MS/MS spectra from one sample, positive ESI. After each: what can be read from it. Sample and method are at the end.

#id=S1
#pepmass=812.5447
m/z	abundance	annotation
207.9911	20	C9H5O4P+•
341.3380	4
374.2259	6
437.2629	8
461.5202	3
528.2971	5
552.3749	5
605.7087	19
606.7211	4
627.5228	100	C40H69NO4+•
628.1556	3
713.1064	3
716.8647	4
725.6820	21
767.2395	2
793.8674	5
$$$$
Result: Probably PS 38:4, C44H78NO10P, as [M+H]+. A better scan would help confirm this. Confidence 0.71. Retention 1.0 min.

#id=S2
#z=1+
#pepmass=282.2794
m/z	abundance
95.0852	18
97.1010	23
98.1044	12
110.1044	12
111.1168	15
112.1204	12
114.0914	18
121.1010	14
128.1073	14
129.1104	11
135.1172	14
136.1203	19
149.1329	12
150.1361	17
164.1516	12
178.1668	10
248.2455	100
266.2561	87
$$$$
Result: The ion is C18H36NO+. Much of the strong signal is not assigned to this ion. Retention 1.1 min.

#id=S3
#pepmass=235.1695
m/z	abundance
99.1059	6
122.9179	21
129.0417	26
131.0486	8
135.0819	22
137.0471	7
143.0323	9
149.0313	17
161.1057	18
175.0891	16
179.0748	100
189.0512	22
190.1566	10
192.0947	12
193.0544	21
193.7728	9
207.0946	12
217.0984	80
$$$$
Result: Ion formula probably C15H23O2+. A better scan would help confirm this. Much of the strong signal is not assigned to this ion. Retention 1.2 min.

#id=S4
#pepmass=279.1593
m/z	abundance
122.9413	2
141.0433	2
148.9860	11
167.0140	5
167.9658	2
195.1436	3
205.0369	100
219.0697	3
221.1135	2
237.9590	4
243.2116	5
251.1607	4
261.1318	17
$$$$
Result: The ion is C16H23O4+. A better scan would help confirm this. Much of the strong signal is not assigned to this ion. Retention 1.2 min.

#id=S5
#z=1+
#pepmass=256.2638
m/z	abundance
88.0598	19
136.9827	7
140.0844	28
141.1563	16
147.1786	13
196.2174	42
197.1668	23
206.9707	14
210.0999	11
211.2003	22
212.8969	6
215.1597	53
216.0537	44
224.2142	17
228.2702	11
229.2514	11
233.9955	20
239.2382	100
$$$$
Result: Ion formula probably C16H34NO+. Much of the strong signal is not assigned to this ion. Retention 1.3 min.

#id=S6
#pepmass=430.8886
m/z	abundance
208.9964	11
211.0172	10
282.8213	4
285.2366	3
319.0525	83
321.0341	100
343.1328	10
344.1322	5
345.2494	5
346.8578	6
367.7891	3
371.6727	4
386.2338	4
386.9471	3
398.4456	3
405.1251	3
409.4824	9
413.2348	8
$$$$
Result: Reads as inorganic or metal-containing ion. A better scan would help confirm this. Confidence 0.74. Retention 1.3 min.

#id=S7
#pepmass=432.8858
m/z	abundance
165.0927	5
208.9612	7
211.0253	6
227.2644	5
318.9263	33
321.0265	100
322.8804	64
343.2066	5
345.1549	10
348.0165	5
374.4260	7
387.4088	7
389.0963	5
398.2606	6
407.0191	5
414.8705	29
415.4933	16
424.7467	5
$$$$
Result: Reads as inorganic or metal-containing ion. A better scan would help confirm this. Confidence 0.63. Retention 1.3 min.

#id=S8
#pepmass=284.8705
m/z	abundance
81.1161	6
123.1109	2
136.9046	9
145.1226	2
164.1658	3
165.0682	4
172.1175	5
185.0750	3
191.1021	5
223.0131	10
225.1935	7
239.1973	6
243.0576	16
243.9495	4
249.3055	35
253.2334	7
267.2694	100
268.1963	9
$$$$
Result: Reads as inorganic or metal-containing ion. A better scan would help confirm this. Confidence 0.78. Retention 1.4 min.

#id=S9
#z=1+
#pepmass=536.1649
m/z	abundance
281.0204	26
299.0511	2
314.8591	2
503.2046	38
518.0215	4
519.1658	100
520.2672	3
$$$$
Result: Reads as siloxane background ion. A better scan would help confirm this. Confidence 0.93. Retention 1.5 min.

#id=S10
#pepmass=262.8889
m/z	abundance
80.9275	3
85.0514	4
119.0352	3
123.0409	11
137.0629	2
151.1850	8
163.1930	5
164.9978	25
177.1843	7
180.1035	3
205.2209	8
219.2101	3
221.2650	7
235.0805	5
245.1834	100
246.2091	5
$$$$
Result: Reads as inorganic or metal-containing ion. A better scan would help confirm this. Confidence 0.78. Retention 1.6 min.

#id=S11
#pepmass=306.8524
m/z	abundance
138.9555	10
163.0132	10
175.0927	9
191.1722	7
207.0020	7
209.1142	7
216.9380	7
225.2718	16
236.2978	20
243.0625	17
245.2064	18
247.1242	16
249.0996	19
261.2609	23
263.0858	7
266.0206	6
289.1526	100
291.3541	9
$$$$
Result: Reads as inorganic or metal-containing ion. A better scan would help confirm this. Confidence 0.78. Retention 1.6 min.

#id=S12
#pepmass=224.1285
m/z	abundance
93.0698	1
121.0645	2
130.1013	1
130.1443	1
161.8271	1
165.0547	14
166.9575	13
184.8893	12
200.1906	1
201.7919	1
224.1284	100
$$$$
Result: Ion formula probably C12H18NO3+. This spectrum alone may not be enough to confirm it. Retention 1.6 min.

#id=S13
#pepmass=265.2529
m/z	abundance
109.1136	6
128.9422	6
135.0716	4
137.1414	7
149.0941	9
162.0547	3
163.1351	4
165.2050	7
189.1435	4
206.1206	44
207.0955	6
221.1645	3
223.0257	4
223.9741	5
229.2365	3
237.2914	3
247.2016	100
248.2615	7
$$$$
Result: The ion is C18H33O+. A better scan would help confirm this. Much of the strong signal is not assigned to this ion. Retention 1.7 min.

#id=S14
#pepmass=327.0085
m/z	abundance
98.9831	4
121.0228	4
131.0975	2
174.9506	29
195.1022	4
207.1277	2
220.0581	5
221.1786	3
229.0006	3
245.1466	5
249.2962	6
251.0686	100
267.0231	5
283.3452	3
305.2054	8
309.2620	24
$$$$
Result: Ion formula probably C9H19Cl3O4P+. A better scan would help confirm this. Much of the strong signal is not assigned to this ion. Retention 1.7 min.

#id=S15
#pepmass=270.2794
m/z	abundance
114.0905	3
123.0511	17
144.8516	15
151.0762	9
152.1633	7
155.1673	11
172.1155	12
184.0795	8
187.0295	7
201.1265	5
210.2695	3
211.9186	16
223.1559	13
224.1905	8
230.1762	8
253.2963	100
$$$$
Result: Ion formula probably C17H36NO+. A better scan would help confirm this. Much of the strong signal is not assigned to this ion. Retention 1.8 min.

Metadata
Source: Homo sapiens
Acquired on: LTQ Orbitrap Velos
Method: lipidomics, positive mode
Time: 7 hours
Treatment: MERS-CoV delta4b mutant infection
Material: Calu-3 2B4 cells
Study: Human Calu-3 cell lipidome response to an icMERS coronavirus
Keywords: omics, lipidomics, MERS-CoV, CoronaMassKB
